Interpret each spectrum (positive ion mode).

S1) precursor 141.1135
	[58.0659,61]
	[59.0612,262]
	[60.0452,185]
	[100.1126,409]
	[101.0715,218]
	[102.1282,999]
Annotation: Ion formula probably C6H13N4+. This scan alone may not settle the call. Some main peaks are unassigned, so the spectrum may be mixed. Retention time: 496 s.

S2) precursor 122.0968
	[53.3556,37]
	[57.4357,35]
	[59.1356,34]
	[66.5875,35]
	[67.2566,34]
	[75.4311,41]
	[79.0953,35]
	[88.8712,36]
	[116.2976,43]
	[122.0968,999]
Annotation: Ion formula probably C8H12N+. May be an in-source fragment. Retention time: 238 s.

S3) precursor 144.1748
	[58.0653,51] [C3H8N+]
	[64.0166,179]
	[86.0970,220] [C5H12N+]
	[89.0287,62]
	[100.1125,134] [C6H14N+]
	[102.1282,999] [C6H16N+]
	[103.1316,214]
	[103.9561,125]
	[116.9532,64]
	[144.1747,293] [C9H22N+ (precursor)]
Annotation: Ion C9H22N+, likely [M+H]+ of C9H21N; structure open. Class: Organonitrogen compounds. Estimated probability 0.82. Retention time: 427 s.
Possible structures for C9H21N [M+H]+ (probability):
- Tripropylamine, CCCN(CCC)CCC (0.40)
- other (0.60)

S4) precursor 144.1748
	[64.0166,83]
	[70.0560,30]
	[73.9014,31]
	[74.0971,57] [C4H12N+]
	[79.9900,34]
	[86.0972,69] [C5H12N+]
	[88.1127,51] [C5H14N+]
	[100.1127,73] [C6H14N+]
	[102.1282,999] [C6H16N+]
	[103.1315,173]
	[103.9561,44]
	[144.1747,228] [C9H22N+ (precursor)]
Annotation: Ion C9H22N+, likely [M+H]+ of C9H21N; structure open. Class: Organonitrogen compounds. Estimated probability 0.82. Retention time: 458 s.
Possible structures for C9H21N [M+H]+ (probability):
- Tripropylamine, CCCN(CCC)CCC (0.40)
- other (0.60)

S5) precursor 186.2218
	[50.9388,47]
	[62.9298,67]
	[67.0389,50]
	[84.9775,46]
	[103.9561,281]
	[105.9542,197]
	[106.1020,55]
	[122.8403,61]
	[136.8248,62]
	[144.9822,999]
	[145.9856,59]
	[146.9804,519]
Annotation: Ion formula C12H28N+; adduct and structure open. Some main peaks are unassigned, so the spectrum may be mixed. Retention time: 492 s.

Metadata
MS platform: Q Exactive
Study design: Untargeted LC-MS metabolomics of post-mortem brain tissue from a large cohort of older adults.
Sample: run type: blank
Title: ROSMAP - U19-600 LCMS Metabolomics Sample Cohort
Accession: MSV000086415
